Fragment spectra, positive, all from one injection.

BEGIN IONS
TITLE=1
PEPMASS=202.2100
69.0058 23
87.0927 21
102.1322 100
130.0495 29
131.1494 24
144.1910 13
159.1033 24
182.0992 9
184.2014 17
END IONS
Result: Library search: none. Formula: undetermined. Losses from the precursor: H2O to 184.2014. Retention 12.6 min.

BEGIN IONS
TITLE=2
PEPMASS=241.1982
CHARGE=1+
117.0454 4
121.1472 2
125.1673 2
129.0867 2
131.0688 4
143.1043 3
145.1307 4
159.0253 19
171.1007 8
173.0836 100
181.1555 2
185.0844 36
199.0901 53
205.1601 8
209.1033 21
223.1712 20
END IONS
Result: The ion is C18H25+. A better scan would help confirm this. Much of the strong signal is not assigned to this ion. Retention 18.0 min.

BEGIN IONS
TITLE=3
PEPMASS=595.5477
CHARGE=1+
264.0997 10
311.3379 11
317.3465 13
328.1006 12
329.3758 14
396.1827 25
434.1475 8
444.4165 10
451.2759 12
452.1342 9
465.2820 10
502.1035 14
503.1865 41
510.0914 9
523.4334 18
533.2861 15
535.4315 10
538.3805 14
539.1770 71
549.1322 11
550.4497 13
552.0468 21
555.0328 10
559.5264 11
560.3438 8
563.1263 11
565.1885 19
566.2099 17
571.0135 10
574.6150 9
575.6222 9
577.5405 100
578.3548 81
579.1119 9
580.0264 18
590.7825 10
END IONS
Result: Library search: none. Formula: undetermined. Losses from the precursor: H2O to 577.5405, 2 H2O to 559.5264. Retention 14.1 min.

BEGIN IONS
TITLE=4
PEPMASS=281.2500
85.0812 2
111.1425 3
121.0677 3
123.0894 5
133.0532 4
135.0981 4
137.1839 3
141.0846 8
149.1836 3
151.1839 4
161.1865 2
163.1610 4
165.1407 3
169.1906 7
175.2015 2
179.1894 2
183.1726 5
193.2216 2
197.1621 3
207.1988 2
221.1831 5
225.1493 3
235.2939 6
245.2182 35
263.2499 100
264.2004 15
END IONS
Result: Best ion formula, uncertain: C18H33O2+. A better scan would help confirm this. Much of the strong signal is not assigned to this ion. Retention 18.9 min.

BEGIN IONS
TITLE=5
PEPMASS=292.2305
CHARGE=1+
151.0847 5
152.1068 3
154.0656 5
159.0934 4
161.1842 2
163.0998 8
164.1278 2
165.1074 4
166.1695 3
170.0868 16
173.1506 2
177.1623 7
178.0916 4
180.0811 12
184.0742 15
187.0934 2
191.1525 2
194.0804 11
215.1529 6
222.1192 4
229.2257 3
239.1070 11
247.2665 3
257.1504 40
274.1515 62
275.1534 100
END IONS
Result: The ion is C18H30NO2+. A better scan would help confirm this. Much of the strong signal is not assigned to this ion. Retention 20.1 min.

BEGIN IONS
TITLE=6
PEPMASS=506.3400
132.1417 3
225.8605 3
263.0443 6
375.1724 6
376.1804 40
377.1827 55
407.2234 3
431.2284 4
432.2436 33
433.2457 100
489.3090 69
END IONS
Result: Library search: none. Candidate ion formulas, none certain: C25H48NO9+ (score 0.10, explains 84%). Retention 20.4 min.

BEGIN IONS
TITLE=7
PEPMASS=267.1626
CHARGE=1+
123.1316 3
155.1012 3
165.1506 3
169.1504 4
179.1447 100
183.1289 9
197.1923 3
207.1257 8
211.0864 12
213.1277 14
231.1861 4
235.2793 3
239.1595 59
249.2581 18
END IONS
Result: The ion is C15H23O4+. A better scan would help confirm this. (p = 0.97). Retention 17.4 min.
Peak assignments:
213.1277 = C15H17O+ (3 H2O lost)
179.1447 = C12H19O+ (C3H4O3 lost)

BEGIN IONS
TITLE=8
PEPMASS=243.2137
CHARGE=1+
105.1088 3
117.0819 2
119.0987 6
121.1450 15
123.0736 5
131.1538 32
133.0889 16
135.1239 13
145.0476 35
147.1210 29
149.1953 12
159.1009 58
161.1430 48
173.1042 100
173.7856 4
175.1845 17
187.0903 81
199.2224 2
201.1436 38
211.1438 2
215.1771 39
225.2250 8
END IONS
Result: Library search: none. Formula: undetermined. Small ions: 131.1538 C7H19N2+. Retention 12.0 min.

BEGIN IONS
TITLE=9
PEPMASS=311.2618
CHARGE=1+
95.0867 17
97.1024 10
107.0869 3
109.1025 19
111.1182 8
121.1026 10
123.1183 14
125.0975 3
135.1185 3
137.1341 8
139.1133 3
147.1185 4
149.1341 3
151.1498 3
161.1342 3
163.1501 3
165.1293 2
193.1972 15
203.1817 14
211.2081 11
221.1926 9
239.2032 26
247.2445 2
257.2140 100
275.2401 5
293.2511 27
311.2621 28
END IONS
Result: Best ion formula, uncertain: C19H35O3+. (p = 0.63). Retention 15.7 min.
Peak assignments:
311.2621 = C19H35O3+ (precursor)
293.2511 = C19H33O2+ (H2O lost)
275.2401 = C19H31O+ (2 H2O lost)
257.2140 = C15H29O3+ (C4H6 lost)
239.2032 = C15H27O2+ (C4H8O lost)
221.1926 = C15H25O+ (C4H10O2 lost)
211.2081 = C14H27O+ (C5H8O2 lost)
193.1972 = C14H25+ (C5H10O3 lost)
137.1341 = C10H17+ (C9H18O3 lost)
123.1183 = C9H15+ (C10H20O3 lost)
121.1026 = C9H13+ (C10H22O3 lost)
111.1182 = C8H15+
109.1025 = C8H13+
97.1024 = C7H13+
95.0867 = C7H11+

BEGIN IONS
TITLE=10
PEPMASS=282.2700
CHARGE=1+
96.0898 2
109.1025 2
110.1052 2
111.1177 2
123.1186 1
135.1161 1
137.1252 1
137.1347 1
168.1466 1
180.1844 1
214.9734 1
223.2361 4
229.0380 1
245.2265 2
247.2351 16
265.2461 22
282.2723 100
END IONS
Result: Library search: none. Formula: undetermined. Losses from the precursor: NH3 to 265.2461, H2O + NH3 to 247.2351. Retention 15.0 min.

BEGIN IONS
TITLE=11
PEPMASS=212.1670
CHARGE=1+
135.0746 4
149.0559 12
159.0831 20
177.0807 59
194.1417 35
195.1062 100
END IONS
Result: Best ion formula, uncertain: C12H22NO2+. A better scan would help confirm this. Much of the strong signal is not assigned to this ion. Retention 19.9 min.

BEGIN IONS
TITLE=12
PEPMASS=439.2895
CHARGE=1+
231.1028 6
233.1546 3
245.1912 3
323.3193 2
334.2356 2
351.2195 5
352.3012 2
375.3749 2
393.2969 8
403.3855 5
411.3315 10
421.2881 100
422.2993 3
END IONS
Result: Best ion formula, uncertain: C28H39O4+. A better scan would help confirm this. Much of the strong signal is not assigned to this ion. Retention 15.4 min.

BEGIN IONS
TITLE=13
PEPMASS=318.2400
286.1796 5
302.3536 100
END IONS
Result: Best ion formula, uncertain: C18H33NNaO2+. This ion alone may not settle the call. Retention 15.7 min.

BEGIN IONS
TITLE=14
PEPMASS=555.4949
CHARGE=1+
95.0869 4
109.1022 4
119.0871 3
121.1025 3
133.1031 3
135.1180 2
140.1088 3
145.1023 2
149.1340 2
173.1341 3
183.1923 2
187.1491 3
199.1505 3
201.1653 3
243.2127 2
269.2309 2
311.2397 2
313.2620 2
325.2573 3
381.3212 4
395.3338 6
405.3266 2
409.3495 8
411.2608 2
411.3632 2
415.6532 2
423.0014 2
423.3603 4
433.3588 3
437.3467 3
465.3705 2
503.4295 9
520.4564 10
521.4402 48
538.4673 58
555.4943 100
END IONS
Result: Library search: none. Candidate ion formulas, none certain: C36H63N2O2+ (score 0.19, explains 70%). Losses from the precursor: NH3 to 538.4673, H2O + NH3 to 520.4564. Retention 12.1 min.

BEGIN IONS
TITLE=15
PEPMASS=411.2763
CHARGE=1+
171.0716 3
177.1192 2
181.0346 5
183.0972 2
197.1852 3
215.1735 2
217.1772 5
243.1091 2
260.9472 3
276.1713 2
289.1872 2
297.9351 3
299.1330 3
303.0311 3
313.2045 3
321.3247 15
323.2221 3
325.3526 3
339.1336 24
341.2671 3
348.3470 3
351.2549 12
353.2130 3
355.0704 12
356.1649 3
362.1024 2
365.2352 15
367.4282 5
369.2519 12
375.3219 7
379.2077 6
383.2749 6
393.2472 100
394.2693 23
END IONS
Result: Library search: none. Formula: undetermined. Losses from the precursor: C2H6O to 365.2352, C2H4O2 to 351.2549. Retention 12.5 min.

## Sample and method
Sample origin: Mus musculus
Mass spectrometer: LTQ Orbitrap Velos
Preparation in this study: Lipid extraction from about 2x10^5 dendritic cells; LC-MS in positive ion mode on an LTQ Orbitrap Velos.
Time: 12 h
Material: dendritic cells
Treatment: West Nile virus wild type (WNV-NY)
Method: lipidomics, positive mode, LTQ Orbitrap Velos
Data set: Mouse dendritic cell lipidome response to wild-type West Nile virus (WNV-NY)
